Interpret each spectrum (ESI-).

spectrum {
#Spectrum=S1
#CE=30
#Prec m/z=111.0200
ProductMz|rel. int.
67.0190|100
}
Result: Ion formula C4H3N2O2-; adduct and structure open. A better scan would help confirm this. The spectrum may be mixed. RT 362 s.

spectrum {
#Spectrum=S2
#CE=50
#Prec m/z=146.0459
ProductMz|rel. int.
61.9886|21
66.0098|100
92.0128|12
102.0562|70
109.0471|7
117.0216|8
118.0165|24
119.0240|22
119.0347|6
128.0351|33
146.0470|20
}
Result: Ion formula C5H8NO4-; adduct and structure open. The spectrum may be mixed. RT 359 s.

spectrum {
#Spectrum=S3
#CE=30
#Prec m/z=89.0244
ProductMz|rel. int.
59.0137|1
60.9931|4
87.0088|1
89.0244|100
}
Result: [M-H]- of C3H6O3; best candidate, uncertain: Dihydroxyacetone, O=C(CO)CO. (p = 0.52). RT 357 s.
Peaks: 59.0137: C2H3O2- loss of CH2O; 60.9931: CHO3- loss of C2H4; 89.0244: precursor
Ranked candidates for C3H6O3 [M-H]-: Dihydroxyacetone, O=C(CO)CO, p=0.52; Lactic acid, CC(O)C(=O)O, p=0.15; 3-hydroxypropionic acid, O=C(O)CCO, p=0.07; other, p=0.26

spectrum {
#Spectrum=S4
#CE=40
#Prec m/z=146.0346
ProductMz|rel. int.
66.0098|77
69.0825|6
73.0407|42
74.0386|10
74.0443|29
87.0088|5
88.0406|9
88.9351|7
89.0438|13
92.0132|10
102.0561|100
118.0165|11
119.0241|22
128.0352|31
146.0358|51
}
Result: Small ions: 88.0406 C3H6NO2-, 87.0088 C3H3O3-, 73.0407 C2H5N2O-. The spectrum may be mixed. RT 360 s.

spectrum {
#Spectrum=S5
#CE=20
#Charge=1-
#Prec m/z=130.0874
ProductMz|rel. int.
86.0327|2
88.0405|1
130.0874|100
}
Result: Ion formula C6H12NO2-; adduct and structure open. A better scan would help confirm this. RT 363 s.

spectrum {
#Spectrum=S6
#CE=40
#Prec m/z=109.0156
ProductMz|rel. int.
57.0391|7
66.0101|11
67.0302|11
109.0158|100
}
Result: C3HN4O-; most likely C3H2N4O as [M-H]-. No structure assigned. RT 361 s.

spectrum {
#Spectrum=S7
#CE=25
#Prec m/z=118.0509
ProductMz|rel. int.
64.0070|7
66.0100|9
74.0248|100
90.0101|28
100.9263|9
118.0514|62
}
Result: [M-H]- of C4H9NO3; best candidate, uncertain: threonine, CC(O)C(N)C(=O)O. Class: Carboxylic acids and derivatives. (p = 0.66) The spectrum may be mixed. RT 358 s.
Peaks: 74.0248: C2H4NO2- loss of C2H4O; 118.0514: precursor
Ranked candidates for C4H9NO3 [M-H]-: threonine, CC(O)C(N)C(=O)O, p=0.66; 1-amino-1,3-dihydroxybutan-2-one, CC(O)C(=O)C(N)O, p=0.05; other, p=0.29

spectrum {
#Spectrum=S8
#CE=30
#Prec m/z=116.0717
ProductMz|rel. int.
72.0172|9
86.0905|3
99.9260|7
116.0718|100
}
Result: C5H10NO2-; most likely C5H11NO2 as [M-H]-. No structure assigned. The spectrum may be mixed. RT 358 s.

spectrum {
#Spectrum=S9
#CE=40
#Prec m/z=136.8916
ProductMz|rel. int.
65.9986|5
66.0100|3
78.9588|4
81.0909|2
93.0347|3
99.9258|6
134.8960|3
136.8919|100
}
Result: Likely inorganic or metal-containing ion. A better scan would help confirm this. (p = 0.78). RT 358 s.

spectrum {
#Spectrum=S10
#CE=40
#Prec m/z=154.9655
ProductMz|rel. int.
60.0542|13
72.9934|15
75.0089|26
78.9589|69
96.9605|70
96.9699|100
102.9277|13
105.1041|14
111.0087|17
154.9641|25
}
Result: C2H3O6S-; most likely C2H4O6S as [M-H]-. No structure assigned. The spectrum may be mixed. RT 357 s.

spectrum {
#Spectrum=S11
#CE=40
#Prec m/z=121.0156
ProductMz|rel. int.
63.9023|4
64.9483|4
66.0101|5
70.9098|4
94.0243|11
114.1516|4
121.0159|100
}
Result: Tentative composition C4HN4O-. A better scan would help confirm this. RT 363 s.

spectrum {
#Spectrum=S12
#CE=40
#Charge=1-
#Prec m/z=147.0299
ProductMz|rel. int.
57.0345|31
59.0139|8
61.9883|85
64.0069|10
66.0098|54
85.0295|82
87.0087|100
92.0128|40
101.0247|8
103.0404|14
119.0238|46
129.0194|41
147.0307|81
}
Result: Ion formula C5H7O5-; adduct and structure open. A better scan would help confirm this. (p = 0.93). RT 360 s.
Peaks: 57.0345: C3H5O- loss of C2H2O4; 59.0139: C2H3O2- loss of C3H4O3; 85.0295: C4H5O2- loss of CH2O3; 87.0087: C3H3O3- loss of C2H4O2; 101.0247: C4H5O3- loss of CH2O2; 103.0404: C4H7O3- loss of CO2; 129.0194: C5H5O4- loss of H2O; 147.0307: precursor

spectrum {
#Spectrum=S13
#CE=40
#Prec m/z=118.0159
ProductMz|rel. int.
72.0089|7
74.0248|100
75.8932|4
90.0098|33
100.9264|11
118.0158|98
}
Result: Small ions: 74.0248 C2H4NO2-, 72.0089 C2H2NO2-. Possible markers: 74.0248 (glycinate). The spectrum may be mixed. RT 359 s.

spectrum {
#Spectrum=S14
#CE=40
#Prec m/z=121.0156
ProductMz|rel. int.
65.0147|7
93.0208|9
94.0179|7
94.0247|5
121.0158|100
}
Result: Tentative composition C4HN4O-. (p = 0.73) The spectrum may be mixed. RT 357 s.
Peaks: 65.0147: C3HN2- loss of CN2O; 121.0158: precursor

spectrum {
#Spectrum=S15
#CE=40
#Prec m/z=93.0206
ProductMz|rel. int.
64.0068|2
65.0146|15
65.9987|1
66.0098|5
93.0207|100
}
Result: C3HN4-; most likely C3H2N4 as [M-H]-. No structure assigned. RT 360 s.

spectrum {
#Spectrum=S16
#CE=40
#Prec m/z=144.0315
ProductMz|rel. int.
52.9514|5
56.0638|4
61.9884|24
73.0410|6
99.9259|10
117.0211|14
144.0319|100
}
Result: Tentative composition C6H2N5-. RT 361 s.

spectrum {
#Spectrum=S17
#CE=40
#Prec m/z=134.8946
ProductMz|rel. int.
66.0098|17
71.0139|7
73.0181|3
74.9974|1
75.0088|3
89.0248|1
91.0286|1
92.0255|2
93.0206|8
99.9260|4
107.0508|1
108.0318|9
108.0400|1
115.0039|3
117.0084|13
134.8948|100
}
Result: Unknown. The spectrum may be mixed. RT 358 s.

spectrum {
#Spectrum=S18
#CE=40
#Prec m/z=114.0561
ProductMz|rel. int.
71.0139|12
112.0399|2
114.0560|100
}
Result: Ion formula C5H8NO2-; adduct and structure open. A better scan would help confirm this. (p = 0.92). RT 357 s.
Peaks: 71.0139: C3H3O2- loss of C2H5N; 114.0560: precursor

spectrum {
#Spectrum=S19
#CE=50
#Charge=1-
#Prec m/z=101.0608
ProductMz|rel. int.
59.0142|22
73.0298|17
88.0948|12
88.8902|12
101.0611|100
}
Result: C5H9O2-; most likely C5H10O2 as [M-H]-. No structure assigned. (p = 0.87) The spectrum may be mixed. RT 356 s.
Peaks: 59.0142: C2H3O2- loss of C3H6; 73.0298: C3H5O2- loss of C2H4; 101.0611: precursor
Ranked candidates for C5H10O2 [M-H]-: 2-methylcyclobutane-1,1-diol, CC1CCC1(O)O, p=0.19; Ethyl propionate, CCOC(=O)CC, p=0.03; other, p=0.78

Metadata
Mass spectrometer: Thermo Orbitrap Exploris 120
Preparation in this study: Cells extracted with cold 80% methanol, sonicated, dried and reconstituted. HILIC (Z-HILIC) LC with Orbitrap Exploris 120, negative ESI, full scan m/z 70-1050 at 120000 resolution, data-dependent MS2.
Run type: pooled QC
This injection: chromatography: HILIC; Atlantis Premier BEH Z-HILIC Column (2.1 × 100 mm, 1.7 μm); material: Tumor cells
Title: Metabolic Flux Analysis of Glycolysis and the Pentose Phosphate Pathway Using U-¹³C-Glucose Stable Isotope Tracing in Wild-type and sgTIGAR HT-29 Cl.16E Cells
